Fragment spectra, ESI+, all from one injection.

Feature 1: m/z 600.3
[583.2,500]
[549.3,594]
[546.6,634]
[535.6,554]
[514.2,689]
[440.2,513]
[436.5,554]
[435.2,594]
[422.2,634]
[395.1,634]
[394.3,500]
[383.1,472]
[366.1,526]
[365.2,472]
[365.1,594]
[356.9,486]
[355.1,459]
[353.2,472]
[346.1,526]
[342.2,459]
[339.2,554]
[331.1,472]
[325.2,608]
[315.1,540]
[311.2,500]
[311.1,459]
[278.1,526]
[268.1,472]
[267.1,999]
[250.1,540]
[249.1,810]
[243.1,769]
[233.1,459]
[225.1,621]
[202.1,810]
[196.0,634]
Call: Ion formula probably C28H42NO13+. The call may need more than this one scan. Eluted at 3.3 min.

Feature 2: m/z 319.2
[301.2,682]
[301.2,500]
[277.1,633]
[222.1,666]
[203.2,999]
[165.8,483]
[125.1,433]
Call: Ion formula probably C18H32NaO3+. Another ion of the same compound would help confirm this. Eluted at 6.3 min.

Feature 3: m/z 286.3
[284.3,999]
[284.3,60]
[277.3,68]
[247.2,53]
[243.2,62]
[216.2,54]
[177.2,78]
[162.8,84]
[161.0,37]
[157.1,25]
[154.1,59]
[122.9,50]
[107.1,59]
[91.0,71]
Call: Ion formula probably C17H36NO2+. This scan alone may not settle the call. Eluted at 6.7 min.

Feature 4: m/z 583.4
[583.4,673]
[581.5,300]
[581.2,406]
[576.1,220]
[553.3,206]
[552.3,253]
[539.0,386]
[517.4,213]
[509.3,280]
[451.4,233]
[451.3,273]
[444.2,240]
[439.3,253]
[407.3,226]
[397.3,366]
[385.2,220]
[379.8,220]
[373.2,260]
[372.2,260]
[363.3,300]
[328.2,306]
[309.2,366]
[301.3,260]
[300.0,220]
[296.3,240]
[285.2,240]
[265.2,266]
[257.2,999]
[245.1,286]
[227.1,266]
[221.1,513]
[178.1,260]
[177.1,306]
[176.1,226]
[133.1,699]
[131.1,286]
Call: [M+H]+ of C30H62O10; a weak lead is Polidocanol, CCCCCCCCCCCCOCCOCCOCCOCCOCCOCCOCCOCCOCCO or something close to it. Eluted at 7.0 min.

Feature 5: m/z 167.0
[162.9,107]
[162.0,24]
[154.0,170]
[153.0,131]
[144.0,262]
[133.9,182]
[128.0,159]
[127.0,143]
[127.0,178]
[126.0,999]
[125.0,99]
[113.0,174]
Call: Reads as inorganic or metal-containing ion. Eluted at 10.2 min.

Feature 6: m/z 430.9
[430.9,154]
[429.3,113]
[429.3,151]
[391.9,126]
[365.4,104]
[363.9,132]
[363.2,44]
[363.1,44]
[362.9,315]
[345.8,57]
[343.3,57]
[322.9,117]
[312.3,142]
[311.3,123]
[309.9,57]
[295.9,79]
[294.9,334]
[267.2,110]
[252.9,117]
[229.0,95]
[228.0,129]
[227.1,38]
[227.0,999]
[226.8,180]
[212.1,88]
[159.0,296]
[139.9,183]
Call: Reads as inorganic or metal-containing ion. Eluted at 9.8 min.

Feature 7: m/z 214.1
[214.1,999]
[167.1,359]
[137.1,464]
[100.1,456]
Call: Ion formula probably C12H17NNaO+. Another ion of the same compound would help confirm this. Eluted at 4.7 min.

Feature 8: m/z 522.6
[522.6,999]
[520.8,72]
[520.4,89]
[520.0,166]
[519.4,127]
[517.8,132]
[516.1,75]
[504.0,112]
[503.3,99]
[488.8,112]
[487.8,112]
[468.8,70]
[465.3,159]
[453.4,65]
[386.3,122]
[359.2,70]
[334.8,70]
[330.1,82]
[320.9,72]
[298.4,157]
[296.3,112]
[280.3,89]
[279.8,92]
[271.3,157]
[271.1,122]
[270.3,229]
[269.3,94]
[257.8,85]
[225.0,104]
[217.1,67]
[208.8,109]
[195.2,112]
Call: Ion formula probably C36H76N+. Eluted at 9.1 min.

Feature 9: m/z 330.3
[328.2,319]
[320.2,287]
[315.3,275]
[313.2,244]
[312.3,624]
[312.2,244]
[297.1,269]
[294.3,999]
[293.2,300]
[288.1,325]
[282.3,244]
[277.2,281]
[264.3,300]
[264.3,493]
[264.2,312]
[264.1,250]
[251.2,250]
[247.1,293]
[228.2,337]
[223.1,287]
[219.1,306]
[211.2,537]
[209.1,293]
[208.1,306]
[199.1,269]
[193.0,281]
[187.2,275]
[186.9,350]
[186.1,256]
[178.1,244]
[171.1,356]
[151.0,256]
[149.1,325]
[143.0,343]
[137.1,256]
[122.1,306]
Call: Ion formula probably C19H40NO3+. This scan alone may not settle the call. Eluted at 5.5 min.

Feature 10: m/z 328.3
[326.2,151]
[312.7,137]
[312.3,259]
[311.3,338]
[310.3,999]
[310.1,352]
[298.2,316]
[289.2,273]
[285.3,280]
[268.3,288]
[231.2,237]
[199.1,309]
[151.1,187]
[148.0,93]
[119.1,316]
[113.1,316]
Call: Ion formula probably C20H42NO2+. This scan alone may not settle the call. Eluted at 6.4 min.

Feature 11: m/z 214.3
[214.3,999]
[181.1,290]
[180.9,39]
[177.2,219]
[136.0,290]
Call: Ion formula probably C14H32N+. Eluted at 5.3 min.

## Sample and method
Source: Homo sapiens
Mass spectrometer: maXis
Sample metadata: clinical group: healthy; material: skin swab; method: electrospray ionization (positive), C18 reverse phase, maXis Impact; extract: ethanol-water (1:1)
Data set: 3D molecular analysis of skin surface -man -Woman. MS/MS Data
